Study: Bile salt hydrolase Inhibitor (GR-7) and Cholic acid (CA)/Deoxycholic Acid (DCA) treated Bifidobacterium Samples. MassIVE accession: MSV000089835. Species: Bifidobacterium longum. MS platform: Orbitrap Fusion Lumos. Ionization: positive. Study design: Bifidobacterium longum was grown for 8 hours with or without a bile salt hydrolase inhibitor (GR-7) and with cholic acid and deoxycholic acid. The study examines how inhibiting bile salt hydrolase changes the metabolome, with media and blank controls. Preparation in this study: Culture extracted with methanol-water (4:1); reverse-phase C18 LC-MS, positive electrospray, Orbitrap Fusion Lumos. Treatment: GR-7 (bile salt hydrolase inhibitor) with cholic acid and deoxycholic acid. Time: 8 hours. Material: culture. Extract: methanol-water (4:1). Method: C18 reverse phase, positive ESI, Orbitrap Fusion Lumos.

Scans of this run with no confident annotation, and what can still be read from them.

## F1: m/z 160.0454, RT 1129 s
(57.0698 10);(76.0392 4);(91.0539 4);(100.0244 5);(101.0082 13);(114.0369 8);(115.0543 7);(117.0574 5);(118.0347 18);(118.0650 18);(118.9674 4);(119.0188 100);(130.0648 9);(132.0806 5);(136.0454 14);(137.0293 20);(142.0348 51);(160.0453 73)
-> Probably not a sample metabolite as such: magnesium adduct ion, MgC4H10NO4+.

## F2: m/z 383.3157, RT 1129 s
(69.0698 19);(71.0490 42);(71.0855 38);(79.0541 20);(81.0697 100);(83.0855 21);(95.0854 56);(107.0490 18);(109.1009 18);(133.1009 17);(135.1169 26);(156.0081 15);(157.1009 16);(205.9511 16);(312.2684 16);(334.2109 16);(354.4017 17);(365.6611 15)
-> Likely formula C23H42O4 ([M+H]+, ion C23H43O4+).
Fragment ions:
69.0698: C5H9+
71.0490: C4H7O+
71.0855: C5H11+
79.0541: C6H7+
81.0697: C6H9+
83.0855: C6H11+
95.0854: C7H11+
107.0490: C7H7O+
109.1009: C8H13+
133.1009: C10H13+
135.1169: C10H15+
157.1009: C12H13+

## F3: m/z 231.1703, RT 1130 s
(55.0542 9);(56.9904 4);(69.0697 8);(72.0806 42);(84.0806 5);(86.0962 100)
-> [M+H]+ of C11H22N2O3; a weak lead is H-Ile-Val-OH, CCC(C)C(N)C(=O)NC(C(=O)O)C(C)C or something close to it. Class: Carboxylic acids and derivatives.
Chance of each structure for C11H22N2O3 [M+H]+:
H-Ile-Val-OH, CCC(C)C(N)C(=O)NC(C(=O)O)C(C)C: 0.26
Leucylvaline, CC(C)CC(N)C(=O)NC(C(=O)O)C(C)C: 0.06
something else: 0.68
Fragment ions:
55.0542: C4H7+ (C7H16N2O3 lost)
69.0697: C5H9+ (C6H14N2O3 lost)
72.0806: C4H10N+ (C7H13NO3 lost)
84.0806: C5H10N+ (C6H13NO3 lost)
86.0962: C5H12N+ (C6H11NO3 lost)

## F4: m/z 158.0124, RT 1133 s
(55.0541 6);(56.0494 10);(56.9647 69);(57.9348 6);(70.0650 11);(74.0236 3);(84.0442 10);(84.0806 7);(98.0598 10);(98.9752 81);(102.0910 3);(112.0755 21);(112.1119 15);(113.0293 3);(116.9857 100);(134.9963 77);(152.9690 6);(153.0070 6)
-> Probably not a sample metabolite as such: calcium adduct ion, CaC4H8NO3+.

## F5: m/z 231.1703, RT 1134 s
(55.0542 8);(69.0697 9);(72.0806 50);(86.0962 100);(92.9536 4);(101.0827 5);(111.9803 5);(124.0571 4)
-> [M+H]+ of C11H22N2O3; a weak lead is H-Ile-Val-OH, CCC(C)C(N)C(=O)NC(C(=O)O)C(C)C or something close to it.
Chance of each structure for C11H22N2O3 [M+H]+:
H-Ile-Val-OH, CCC(C)C(N)C(=O)NC(C(=O)O)C(C)C: 0.25
Leucylvaline, CC(C)CC(N)C(=O)NC(C(=O)O)C(C)C: 0.06
something else: 0.69
Fragment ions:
55.0542: C4H7+ (C7H16N2O3 lost)
69.0697: C5H9+ (C6H14N2O3 lost)
72.0806: C4H10N+ (C7H13NO3 lost)
86.0962: C5H12N+ (C6H11NO3 lost)

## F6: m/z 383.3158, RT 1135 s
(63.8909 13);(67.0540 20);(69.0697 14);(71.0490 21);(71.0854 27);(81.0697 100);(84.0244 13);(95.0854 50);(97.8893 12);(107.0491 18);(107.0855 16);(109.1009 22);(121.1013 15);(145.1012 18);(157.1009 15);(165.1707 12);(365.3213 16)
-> Likely formula C23H42O4 ([M+H]+, ion C23H43O4+).
Fragment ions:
67.0540: C5H7+
69.0697: C5H9+
71.0490: C4H7O+
71.0854: C5H11+
81.0697: C6H9+
95.0854: C7H11+
107.0491: C7H7O+
107.0855: C8H11+
109.1009: C8H13+
121.1013: C9H13+
145.1012: C11H13+
157.1009: C12H13+

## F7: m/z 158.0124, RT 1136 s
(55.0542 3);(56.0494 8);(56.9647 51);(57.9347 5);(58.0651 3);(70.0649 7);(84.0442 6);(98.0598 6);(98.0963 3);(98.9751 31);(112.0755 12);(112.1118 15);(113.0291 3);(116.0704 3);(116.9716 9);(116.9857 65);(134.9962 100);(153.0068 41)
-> Probably not a sample metabolite as such: calcium adduct ion, CaC4H8NO3+.

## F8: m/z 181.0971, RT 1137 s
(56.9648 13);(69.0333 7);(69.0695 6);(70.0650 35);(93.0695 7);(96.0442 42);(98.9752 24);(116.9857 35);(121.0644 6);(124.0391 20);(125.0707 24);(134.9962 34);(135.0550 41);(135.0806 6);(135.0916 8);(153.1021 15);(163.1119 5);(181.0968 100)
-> Ion formula C9H13N2O2+; adduct and structure open. This scan alone may not settle the call.
Fragment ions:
69.0333: C4H5O+ (C5H8N2O lost)
69.0695: C5H9+ (C4H4N2O2 lost)
70.0650: C4H8N+ (C5H5NO2 lost)
93.0695: C7H9+ (C2H4N2O2 lost)
96.0442: C5H6NO+ (C4H7NO lost)
121.0644: C8H9O+ (CH4N2O lost)
124.0391: C6H6NO2+ (C3H7N lost)
125.0707: C6H9N2O+ (C3H4O lost)
135.0550: C7H7N2O+ (C2H6O lost)
135.0916: C8H11N2+ (CH2O2 lost)
153.1021: C8H13N2O+ (CO lost)
181.0968: C9H13N2O2+ precursor

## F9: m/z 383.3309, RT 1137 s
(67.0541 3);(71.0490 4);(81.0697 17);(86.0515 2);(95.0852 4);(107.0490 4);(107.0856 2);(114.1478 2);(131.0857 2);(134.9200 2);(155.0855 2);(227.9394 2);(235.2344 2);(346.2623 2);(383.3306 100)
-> Ion formula probably C27H43O+.
Chance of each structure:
3,5-cholestadien-7-one, CC(C)CCCC(C)C1CCC2C3C(=O)C=C4C=CCCC4(C)C3CCC12C as [M+H]+: 0.17
CC(C)CCCC(C)C1CCC2C3C(C=O)=C4C=CCCC4(C)C3CCC12C as [M+H]+: 0.04
CC(C=O)CCCC(C)C1CCC2C3C=CC4=CCCCC4(C)C3CCC12C as [M+H]+: 0.04
CC(C)CCCC(C)C1CCC2C3C(O)C4OC45CC(O)CCC5(C)C3CCC12C as [M+H-2H2O]+: 0.03
something else: 0.72
Fragment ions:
67.0541: C5H7+
71.0490: C4H7O+
81.0697: C6H9+
95.0852: C7H11+
107.0490: C7H7O+
107.0856: C8H11+
131.0857: C10H11+
155.0855: C12H11+
383.3306: C27H43O+ precursor

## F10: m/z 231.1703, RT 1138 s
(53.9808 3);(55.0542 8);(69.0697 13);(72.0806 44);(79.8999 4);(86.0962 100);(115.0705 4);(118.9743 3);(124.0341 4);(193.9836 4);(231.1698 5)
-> [M+H]+ of C11H22N2O3; a weak lead is H-Ile-Val-OH, CCC(C)C(N)C(=O)NC(C(=O)O)C(C)C or something close to it.
Chance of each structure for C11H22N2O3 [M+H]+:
H-Ile-Val-OH, CCC(C)C(N)C(=O)NC(C(=O)O)C(C)C: 0.25
Leucylvaline, CC(C)CC(N)C(=O)NC(C(=O)O)C(C)C: 0.06
something else: 0.69
Fragment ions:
55.0542: C4H7+ (C7H16N2O3 lost)
69.0697: C5H9+ (C6H14N2O3 lost)
72.0806: C4H10N+ (C7H13NO3 lost)
86.0962: C5H12N+ (C6H11NO3 lost)
231.1698: C11H23N2O3+ precursor

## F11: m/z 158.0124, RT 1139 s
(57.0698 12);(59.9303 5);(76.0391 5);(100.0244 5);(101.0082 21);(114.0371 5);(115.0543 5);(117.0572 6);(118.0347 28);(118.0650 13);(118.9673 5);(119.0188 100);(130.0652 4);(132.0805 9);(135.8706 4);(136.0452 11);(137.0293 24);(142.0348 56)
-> Probably not a sample metabolite as such: calcium adduct ion, CaC4H8NO3+. This scan alone may not settle the call.

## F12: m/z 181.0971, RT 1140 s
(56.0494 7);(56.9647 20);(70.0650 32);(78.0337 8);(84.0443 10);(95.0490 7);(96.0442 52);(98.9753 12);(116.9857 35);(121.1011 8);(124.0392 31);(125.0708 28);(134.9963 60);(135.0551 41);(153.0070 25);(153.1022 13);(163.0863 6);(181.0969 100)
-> Ion formula C9H13N2O2+; adduct and structure open. This scan alone may not settle the call.
Fragment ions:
56.0494: C3H6N+ (C6H7NO2 lost)
70.0650: C4H8N+ (C5H5NO2 lost)
78.0337: C5H4N+ (C4H9NO2 lost)
84.0443: C4H6NO+ (C5H7NO lost)
95.0490: C6H7O+ (C3H6N2O lost)
96.0442: C5H6NO+ (C4H7NO lost)
124.0392: C6H6NO2+ (C3H7N lost)
125.0708: C6H9N2O+ (C3H4O lost)
135.0551: C7H7N2O+ (C2H6O lost)
153.1022: C8H13N2O+ (CO lost)
163.0863: C9H11N2O+ (H2O lost)
181.0969: C9H13N2O2+ precursor

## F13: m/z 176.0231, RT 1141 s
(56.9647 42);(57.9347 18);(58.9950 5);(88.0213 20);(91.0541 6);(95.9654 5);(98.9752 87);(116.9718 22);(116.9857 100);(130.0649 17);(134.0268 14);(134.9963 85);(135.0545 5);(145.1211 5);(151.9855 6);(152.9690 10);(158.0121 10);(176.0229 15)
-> Likely inorganic or metal-containing ion.

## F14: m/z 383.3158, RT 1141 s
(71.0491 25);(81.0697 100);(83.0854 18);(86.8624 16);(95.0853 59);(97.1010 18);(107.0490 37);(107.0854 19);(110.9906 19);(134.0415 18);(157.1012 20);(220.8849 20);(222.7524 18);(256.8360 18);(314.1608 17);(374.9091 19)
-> Ion formula probably C23H43O4+. This scan alone may not settle the call.
Fragment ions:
71.0491: C4H7O+
81.0697: C6H9+
83.0854: C6H11+
95.0853: C7H11+
97.1010: C7H13+
107.0490: C7H7O+
107.0854: C8H11+
157.1012: C12H13+

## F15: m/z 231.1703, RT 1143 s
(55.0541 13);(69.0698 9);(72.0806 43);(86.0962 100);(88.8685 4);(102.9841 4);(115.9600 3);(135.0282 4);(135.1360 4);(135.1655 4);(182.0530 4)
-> [M+H]+ of C11H22N2O3; a weak lead is H-Ile-Val-OH, CCC(C)C(N)C(=O)NC(C(=O)O)C(C)C or something close to it.
Chance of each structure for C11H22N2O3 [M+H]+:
H-Ile-Val-OH, CCC(C)C(N)C(=O)NC(C(=O)O)C(C)C: 0.25
Leucylvaline, CC(C)CC(N)C(=O)NC(C(=O)O)C(C)C: 0.06
something else: 0.69
Fragment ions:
55.0541: C4H7+ (C7H16N2O3 lost)
69.0698: C5H9+ (C6H14N2O3 lost)
72.0806: C4H10N+ (C7H13NO3 lost)
86.0962: C5H12N+ (C6H11NO3 lost)
